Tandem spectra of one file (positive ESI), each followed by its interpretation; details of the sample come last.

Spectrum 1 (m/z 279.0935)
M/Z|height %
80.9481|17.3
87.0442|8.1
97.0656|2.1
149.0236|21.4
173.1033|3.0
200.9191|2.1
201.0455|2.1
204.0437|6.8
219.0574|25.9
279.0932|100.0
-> Composition C18H16OP+; not identified further. Elutes at 1.8 min.

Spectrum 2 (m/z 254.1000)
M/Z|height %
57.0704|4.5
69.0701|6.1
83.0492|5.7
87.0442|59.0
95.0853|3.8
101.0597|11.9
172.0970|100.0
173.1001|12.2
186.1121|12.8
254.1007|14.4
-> [M+Na]+ of C10H17NO5; best candidate, uncertain: 2-[acetyl(2-acetyloxyethyl)amino]ethyl acetate, CC(=O)OCCN(CCOC(C)=O)C(C)=O. Class: Carboxylic acids and derivatives. Elutes at 1.8 min.
Fragment ions: m/z 254.1007 C10H17NNaO5+ precursor; m/z 186.1121 C9H16NO3+ loss of CHNaO2; m/z 172.0970 C8H14NO3+ loss of C2H3NaO2; m/z 101.0597 C5H9O2+; m/z 87.0442 C4H7O2+; m/z 83.0492 C5H7O+; m/z 69.0701 C5H9+; m/z 57.0704 C4H9+
Ranked candidates for C10H17NO5 [M+Na]+: 2-[acetyl(2-acetyloxyethyl)amino]ethyl acetate, CC(=O)OCCN(CCOC(C)=O)C(C)=O, p=0.63; none of these, p=0.37

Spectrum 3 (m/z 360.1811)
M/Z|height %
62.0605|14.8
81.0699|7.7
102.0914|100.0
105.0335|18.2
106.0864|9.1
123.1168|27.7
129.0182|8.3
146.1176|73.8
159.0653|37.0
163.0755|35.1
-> Tentative composition C20H26NO5+. Elutes at 1.8 min.
Fragment ions: m/z 163.0755 C10H11O2+; m/z 159.0653 C7H11O4+; m/z 129.0182 C5H5O4+; m/z 123.1168 C9H15+; m/z 105.0335 C7H5O+; m/z 81.0699 C6H9+

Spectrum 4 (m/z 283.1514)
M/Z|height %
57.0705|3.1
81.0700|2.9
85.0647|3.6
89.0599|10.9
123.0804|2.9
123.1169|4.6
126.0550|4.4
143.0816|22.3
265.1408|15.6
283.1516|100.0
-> Tentative composition C15H23O5+. A better scan would help confirm this. Elutes at 1.8 min.

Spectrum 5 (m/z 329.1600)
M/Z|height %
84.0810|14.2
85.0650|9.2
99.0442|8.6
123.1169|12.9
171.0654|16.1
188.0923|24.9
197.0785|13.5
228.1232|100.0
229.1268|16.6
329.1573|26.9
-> By mass alone: 123.1169 C9H15+, 84.0810 C5H10N+. Candidate ion formulas, none certain: C17H21N4O3+ 0.24. Elutes at 1.8 min.

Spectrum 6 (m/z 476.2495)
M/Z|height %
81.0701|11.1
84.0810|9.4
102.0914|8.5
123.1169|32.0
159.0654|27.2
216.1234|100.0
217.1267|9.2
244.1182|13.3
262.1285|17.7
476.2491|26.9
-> By mass alone: 123.1169 C9H15+, 84.0810 C5H10N+, 81.0701 C6H9+. Candidate ion formulas, none certain: C22H38NO10+ 0.33. Elutes at 1.8 min.

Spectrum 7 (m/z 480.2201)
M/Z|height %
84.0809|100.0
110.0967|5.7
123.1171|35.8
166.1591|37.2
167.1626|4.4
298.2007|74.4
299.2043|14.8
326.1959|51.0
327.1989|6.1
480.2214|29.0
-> By mass alone: 166.1591 C11H20N+, 123.1171 C9H15+, 110.0967 C7H12N+, 84.0809 C5H10N+. Candidate ion formulas, none certain: C28H34NO4S+ 0.29; C22H35NNaO9+ 0.15. Elutes at 1.8 min.

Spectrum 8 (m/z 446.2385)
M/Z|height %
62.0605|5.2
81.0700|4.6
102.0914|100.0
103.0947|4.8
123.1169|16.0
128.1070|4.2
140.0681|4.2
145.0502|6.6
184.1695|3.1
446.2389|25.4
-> Tentative composition C21H36NO9+. Elutes at 1.8 min.
Fragment ions: m/z 446.2389 C21H36NO9+ precursor; m/z 145.0502 C6H9O4+; m/z 128.1070 C7H14NO+; m/z 123.1169 C9H15+; m/z 102.0914 C5H12NO+; m/z 81.0700 C6H9+; m/z 62.0605 C2H8NO+
Ranked candidates for C21H35NO9 [M+H]+: CC1(C)CC(OC(=O)CCC(=O)OCCOC(=O)CCC(=O)O)CC(C)(C)N1CCO (in silico), p=0.21; none of these, p=0.79

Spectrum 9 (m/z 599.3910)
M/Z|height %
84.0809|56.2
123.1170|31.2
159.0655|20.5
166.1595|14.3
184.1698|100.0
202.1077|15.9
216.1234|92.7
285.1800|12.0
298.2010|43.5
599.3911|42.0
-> Tentative composition C31H55N2O9+. Elutes at 1.9 min.
Fragment ions: m/z 599.3911 C31H55N2O9+ precursor; m/z 298.2010 C16H28NO4+; m/z 285.1800 C14H25N2O4+; m/z 216.1234 C10H18NO4+; m/z 202.1077 C9H16NO4+; m/z 184.1698 C11H22NO+; m/z 166.1595 C11H20N+; m/z 159.0655 C7H11O4+; m/z 123.1170 C9H15+; m/z 84.0809 C5H10N+

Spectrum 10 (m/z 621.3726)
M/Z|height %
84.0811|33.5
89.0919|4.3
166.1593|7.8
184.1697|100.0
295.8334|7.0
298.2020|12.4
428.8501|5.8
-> By mass alone: 166.1593 C11H20N+, 84.0811 C5H10N+. Elutes at 1.9 min.

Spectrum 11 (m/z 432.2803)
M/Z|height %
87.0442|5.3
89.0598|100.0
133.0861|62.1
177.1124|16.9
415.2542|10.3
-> [M+NH4]+ of C18H38O10, probably Nonaethylene glycol, OCCOCCOCCOCCOCCOCCOCCOCCOCCO. Elutes at 1.9 min.
Fragment ions: m/z 415.2542 C18H39O10+ loss of NH3; m/z 177.1124 C8H17O4+; m/z 133.0861 C6H13O3+; m/z 89.0598 C4H9O2+; m/z 87.0442 C4H7O2+
Ranked candidates for C18H38O10 [M+NH4]+: Nonaethylene glycol, OCCOCCOCCOCCOCCOCCOCCOCCOCCO, p=0.87; none of these, p=0.13

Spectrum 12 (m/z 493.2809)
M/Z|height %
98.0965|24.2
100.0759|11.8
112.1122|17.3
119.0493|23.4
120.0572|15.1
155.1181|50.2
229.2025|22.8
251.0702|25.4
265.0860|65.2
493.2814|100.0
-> [M+H]+ of C28H36N4O4; a weak lead is O=C1C2c3cc(ccc3OC2c2ccc(O)cc2)C2CC(O)=NCCCN1CCCCNCCCN2 or something close to it. Class: 2-arylbenzofuran flavonoids. Elutes at 1.9 min.
Fragment ions: m/z 493.2814 C28H37N4O4+ precursor; m/z 265.0860 C17H13O3+; m/z 251.0702 C16H11O3+; m/z 229.2025 C11H25N4O+; m/z 155.1181 C8H15N2O+; m/z 119.0493 C8H7O+; m/z 112.1122 C7H14N+; m/z 100.0759 C5H10NO+; m/z 98.0965 C6H12N+
Ranked candidates for C28H36N4O4 [M+H]+: O=C1C2c3cc(ccc3OC2c2ccc(O)cc2)C2CC(O)=NCCCN1CCCCNCCCN2, p=0.35; O=C1CC2NCCCNCCCCN(CCCN1)C(=O)C=Cc1ccc(O)c(c1)Oc1ccc2cc1, p=0.12; O=C1CC2NCCCNCCCCN(CCCN1)C(=O)C1c3c(cccc32)OC1c1ccc(O)cc1, p=0.11; O=C1CC2NCCCCNCCCN(CCCN1)C(=O)C1c3cc2ccc3OC1c1ccc(O)cc1, p=0.06; none of these, p=0.36

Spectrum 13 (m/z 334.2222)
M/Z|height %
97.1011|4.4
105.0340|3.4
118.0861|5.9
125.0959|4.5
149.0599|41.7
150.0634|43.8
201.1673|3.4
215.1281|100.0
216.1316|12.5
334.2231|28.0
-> Likely formula C16H28O6 ([M+NH4]+, ion C16H32NO6+). A better scan would help confirm this. Elutes at 1.9 min.
Fragment ions: m/z 334.2231 C16H32NO6+ precursor; m/z 215.1281 C11H19O4+; m/z 149.0599 C9H9O2+; m/z 125.0959 C8H13O+; m/z 97.1011 C7H13+

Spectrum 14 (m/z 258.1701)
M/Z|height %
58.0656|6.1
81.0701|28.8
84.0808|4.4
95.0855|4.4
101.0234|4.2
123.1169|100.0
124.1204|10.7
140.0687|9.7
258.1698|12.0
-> Likely formula C13H20O4 ([M+NH4]+, ion C13H24NO4+). Elutes at 1.9 min.
Fragment ions: m/z 258.1698 C13H24NO4+ precursor; m/z 123.1169 C9H15+; m/z 101.0234 C4H5O3+; m/z 95.0855 C7H11+; m/z 81.0701 C6H9+

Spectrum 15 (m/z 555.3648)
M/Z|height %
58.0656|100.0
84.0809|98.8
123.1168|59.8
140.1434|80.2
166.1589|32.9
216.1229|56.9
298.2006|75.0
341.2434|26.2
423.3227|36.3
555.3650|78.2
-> Likely formula C29H50N2O8 ([M+H]+, ion C29H51N2O8+). Elutes at 1.9 min.
Fragment ions: m/z 555.3650 C29H51N2O8+ precursor; m/z 423.3227 C24H43N2O4+; m/z 341.2434 C18H33N2O4+; m/z 298.2006 C16H28NO4+; m/z 216.1229 C10H18NO4+; m/z 166.1589 C11H20N+; m/z 140.1434 C9H18N+; m/z 123.1168 C9H15+; m/z 84.0809 C5H10N+; m/z 58.0656 C3H8N+

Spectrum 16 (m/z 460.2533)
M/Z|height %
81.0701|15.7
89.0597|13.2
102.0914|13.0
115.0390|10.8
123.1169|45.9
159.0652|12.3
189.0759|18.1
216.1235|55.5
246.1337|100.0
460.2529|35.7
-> Likely formula C22H37NO9 ([M+H]+, ion C22H38NO9+). Elutes at 1.9 min.
Fragment ions: m/z 460.2529 C22H38NO9+ precursor; m/z 246.1337 C11H20NO5+; m/z 216.1235 C10H18NO4+; m/z 189.0759 C8H13O5+; m/z 159.0652 C7H11O4+; m/z 123.1169 C9H15+; m/z 115.0390 C5H7O3+; m/z 102.0914 C5H12NO+; m/z 89.0597 C4H9O2+; m/z 81.0701 C6H9+
Ranked candidates for C22H37NO9 [M+H]+: COC(=O)CCC(=O)OC1CC(C)(C)N(CCOC(=O)CCC(=O)OCCO)C(C)(C)C1 (in silico), p=0.20; none of these, p=0.80

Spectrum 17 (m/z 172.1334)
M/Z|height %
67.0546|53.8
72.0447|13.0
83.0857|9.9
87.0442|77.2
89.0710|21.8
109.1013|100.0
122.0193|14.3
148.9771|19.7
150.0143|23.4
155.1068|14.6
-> Likely formula C9H14O2 ([M+NH4]+, ion C9H18NO2+). Elutes at 1.9 min.
Fragment ions: m/z 155.1068 C9H15O2+ loss of NH3; m/z 109.1013 C8H13+ loss of CH5NO2; m/z 87.0442 C4H7O2+ loss of C5H11N; m/z 83.0857 C6H11+ loss of C3H7NO2; m/z 67.0546 C5H7+

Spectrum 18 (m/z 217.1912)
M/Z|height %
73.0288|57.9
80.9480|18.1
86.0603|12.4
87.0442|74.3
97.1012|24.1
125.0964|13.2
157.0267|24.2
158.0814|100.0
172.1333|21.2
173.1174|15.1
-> Neutral losses: C2H7N to 172.1333. By mass alone: 97.1012 C7H13+, 87.0442 C4H7O2+, 86.0603 C4H8NO+, 73.0288 C3H5O2+. Elutes at 1.9 min.

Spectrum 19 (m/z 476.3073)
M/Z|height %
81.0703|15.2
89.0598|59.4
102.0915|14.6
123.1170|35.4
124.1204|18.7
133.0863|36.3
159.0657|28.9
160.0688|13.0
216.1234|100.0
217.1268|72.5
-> Tentative composition C20H46NO11+. A better scan would help confirm this. Elutes at 1.9 min.
Fragment ions: m/z 216.1234 C10H18NO4+; m/z 159.0657 C7H11O4+; m/z 133.0863 C6H13O3+; m/z 123.1170 C9H15+; m/z 89.0598 C4H9O2+; m/z 81.0703 C6H9+

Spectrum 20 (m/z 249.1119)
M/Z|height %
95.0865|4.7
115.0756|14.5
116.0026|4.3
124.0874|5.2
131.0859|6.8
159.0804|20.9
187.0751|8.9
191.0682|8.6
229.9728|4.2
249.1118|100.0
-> Tentative composition C14H17O4+. Elutes at 2.0 min.
Fragment ions: m/z 249.1118 C14H17O4+ precursor; m/z 187.0751 C12H11O2+ loss of C2H6O2; m/z 159.0804 C11H11O+ loss of C3H6O3; m/z 131.0859 C10H11+; m/z 115.0756 C6H11O2+; m/z 95.0865 C7H11+

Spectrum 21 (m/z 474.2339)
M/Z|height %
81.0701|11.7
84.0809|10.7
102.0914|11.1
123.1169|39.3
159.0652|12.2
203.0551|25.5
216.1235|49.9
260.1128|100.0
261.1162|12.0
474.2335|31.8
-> Tentative composition C22H36NO10+. Elutes at 2.0 min.
Fragment ions: m/z 474.2335 C22H36NO10+ precursor; m/z 260.1128 C11H18NO6+; m/z 216.1235 C10H18NO4+; m/z 203.0551 C8H11O6+; m/z 159.0652 C7H11O4+; m/z 123.1169 C9H15+; m/z 102.0914 C5H12NO+; m/z 84.0809 C5H10N+; m/z 81.0701 C6H9+

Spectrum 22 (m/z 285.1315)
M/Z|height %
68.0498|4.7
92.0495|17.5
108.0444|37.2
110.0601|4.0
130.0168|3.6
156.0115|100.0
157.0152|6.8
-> Tentative composition C12H22NaO6+. Another ion of the same compound would help confirm this. Much of the strong signal is not assigned to this ion. Elutes at 2.0 min.

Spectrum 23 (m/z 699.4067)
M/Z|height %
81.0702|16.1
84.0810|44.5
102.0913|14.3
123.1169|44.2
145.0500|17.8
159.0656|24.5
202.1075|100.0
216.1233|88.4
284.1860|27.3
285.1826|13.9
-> By mass alone: 123.1169 C9H15+, 84.0810 C5H10N+, 81.0702 C6H9+. Elutes at 2.0 min.

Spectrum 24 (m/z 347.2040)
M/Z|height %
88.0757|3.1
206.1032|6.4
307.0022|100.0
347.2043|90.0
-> Composition C15H32NaO7+; not identified further. Another ion of the same compound would help confirm this. Much of the strong signal is not assigned to this ion. Elutes at 2.0 min.

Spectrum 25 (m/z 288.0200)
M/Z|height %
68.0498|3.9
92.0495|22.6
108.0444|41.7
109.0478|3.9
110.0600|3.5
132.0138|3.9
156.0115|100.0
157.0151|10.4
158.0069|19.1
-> [M+H]+ of C10H10ClN3O3S; best candidate, uncertain: Cc1onc(NS(=O)(=O)c2ccc(N)cc2)c1Cl. Elutes at 2.1 min.
Fragment ions: m/z 156.0115 C6H6NO2S+; m/z 108.0444 C6H6NO+; m/z 92.0495 C6H6N+
Ranked candidates for C10H10ClN3O3S [M+H]+: Cc1onc(NS(=O)(=O)c2ccc(N)cc2)c1Cl, p=0.67; none of these, p=0.33

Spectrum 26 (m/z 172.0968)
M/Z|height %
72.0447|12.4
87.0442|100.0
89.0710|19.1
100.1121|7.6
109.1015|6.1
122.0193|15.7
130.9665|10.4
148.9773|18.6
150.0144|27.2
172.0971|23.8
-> Tentative composition C8H14NO3+. Elutes at 2.1 min.
Fragment ions: m/z 172.0971 C8H14NO3+ precursor; m/z 100.1121 C6H14N+ loss of C2O3; m/z 87.0442 C4H7O2+ loss of C4H7NO; m/z 72.0447 C3H6NO+

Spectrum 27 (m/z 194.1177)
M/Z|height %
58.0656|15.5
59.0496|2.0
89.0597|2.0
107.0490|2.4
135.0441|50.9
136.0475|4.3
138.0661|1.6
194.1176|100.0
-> [M]+ of C11H16NO2; a weak lead is (4-carboxyphenyl)methyl-trimethylazanium, C[N+](C)(C)Cc1ccc(C(=O)O)cc1 or something close to it. Elutes at 2.1 min.
Fragment ions: m/z 194.1176 C11H16NO2+ precursor; m/z 135.0441 C8H7O2+ loss of C3H9N; m/z 107.0490 C7H7O+ loss of C4H9NO; m/z 58.0656 C3H8N+
Ranked candidates for C11H16NO2 [M]+: (4-carboxyphenyl)methyl-trimethylazanium, C[N+](C)(C)Cc1ccc(C(=O)O)cc1, p=0.40; (3-carboxyphenyl)methyl-trimethylazanium, C[N+](C)(C)Cc1cccc(C(=O)O)c1, p=0.06; none of these, p=0.54

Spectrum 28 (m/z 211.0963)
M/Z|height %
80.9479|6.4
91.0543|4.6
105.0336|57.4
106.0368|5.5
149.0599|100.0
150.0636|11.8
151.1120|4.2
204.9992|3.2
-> [M+H]+ of C11H14O4; a weak lead is 2-(2-Hydroxyethoxy)ethyl benzoate, O=C(OCCOCCO)c1ccccc1 or something close to it. Elutes at 2.1 min.
Fragment ions: m/z 149.0599 C9H9O2+ loss of C2H6O2; m/z 105.0336 C7H5O+; m/z 91.0543 C7H7+
Ranked candidates for C11H14O4 [M+H]+: 2-(2-Hydroxyethoxy)ethyl benzoate, O=C(OCCOCCO)c1ccccc1, p=0.44; none of these, p=0.56

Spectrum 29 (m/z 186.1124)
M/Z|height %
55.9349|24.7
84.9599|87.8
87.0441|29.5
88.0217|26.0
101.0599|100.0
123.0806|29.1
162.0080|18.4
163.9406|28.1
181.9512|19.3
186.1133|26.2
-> Tentative composition C9H16NO3+. This spectrum alone may not be enough to confirm it. Much of the strong signal is not assigned to this ion. Elutes at 2.1 min.

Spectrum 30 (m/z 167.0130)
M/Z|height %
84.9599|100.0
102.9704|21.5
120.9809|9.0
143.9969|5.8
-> Reads as inorganic or metal-containing ion. Elutes at 2.1 min.

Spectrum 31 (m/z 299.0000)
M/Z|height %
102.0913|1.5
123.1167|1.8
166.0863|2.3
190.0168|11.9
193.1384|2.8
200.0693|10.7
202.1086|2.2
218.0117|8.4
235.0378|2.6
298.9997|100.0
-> Candidate ion formulas, none certain: C10H8ClN4O3S+ 0.10. Elutes at 2.1 min.

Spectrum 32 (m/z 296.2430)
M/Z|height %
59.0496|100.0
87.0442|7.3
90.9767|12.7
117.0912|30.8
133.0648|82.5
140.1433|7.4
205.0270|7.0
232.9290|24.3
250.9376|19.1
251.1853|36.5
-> Likely formula C14H30O5 ([M+NH4]+, ion C14H34NO5+). A better scan would help confirm this. Elutes at 2.1 min.
Fragment ions: m/z 251.1853 C12H27O5+ loss of C2H7N; m/z 117.0912 C6H13O2+; m/z 87.0442 C4H7O2+; m/z 59.0496 C3H7O+
Ranked candidates for C14H30O5 [M+NH4]+: CCOCC(C)OCC(C)OCC(C)OCC(C)O, p=0.25; 2-[2-[2-(2-ethoxypropoxy)propoxy]propoxy]propan-1-ol, CCOC(C)COC(C)COC(C)COC(C)CO, p=0.15; none of these, p=0.60

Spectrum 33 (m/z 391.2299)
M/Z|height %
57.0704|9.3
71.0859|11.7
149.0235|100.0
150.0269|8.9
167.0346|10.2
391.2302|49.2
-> By mass alone: 71.0859 C5H11+, 57.0704 C4H9+. Elutes at 2.1 min.

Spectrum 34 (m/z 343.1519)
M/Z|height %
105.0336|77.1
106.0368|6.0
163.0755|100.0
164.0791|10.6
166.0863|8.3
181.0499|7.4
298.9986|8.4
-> [M+H]+ of C20H22O5; best candidate, uncertain: Di(propylene glycol) dibenzoate, CC(COCC(C)OC(=O)c1ccccc1)OC(=O)c1ccccc1. Class: Benzene and substituted derivatives. Elutes at 2.1 min.
Fragment ions: m/z 181.0499 C9H9O4+; m/z 163.0755 C10H11O2+; m/z 105.0336 C7H5O+
Ranked candidates for C20H22O5 [M+H]+: Di(propylene glycol) dibenzoate, CC(COCC(C)OC(=O)c1ccccc1)OC(=O)c1ccccc1, p=0.60; 2-(2-benzoyloxypropoxy)propyl benzoate, CC(COC(=O)c1ccccc1)OCC(C)OC(=O)c1ccccc1, p=0.11; 3-(3-benzoyloxypropoxy)propyl benzoate, O=C(OCCCOCCCOC(=O)c1ccccc1)c1ccccc1, p=0.10; 2-(1-benzoyloxypropan-2-yloxy)propyl benzoate, CC(COC(=O)c1ccccc1)OC(C)COC(=O)c1ccccc1, p=0.09; none of these, p=0.10

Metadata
MS platform: Q Exactive
Study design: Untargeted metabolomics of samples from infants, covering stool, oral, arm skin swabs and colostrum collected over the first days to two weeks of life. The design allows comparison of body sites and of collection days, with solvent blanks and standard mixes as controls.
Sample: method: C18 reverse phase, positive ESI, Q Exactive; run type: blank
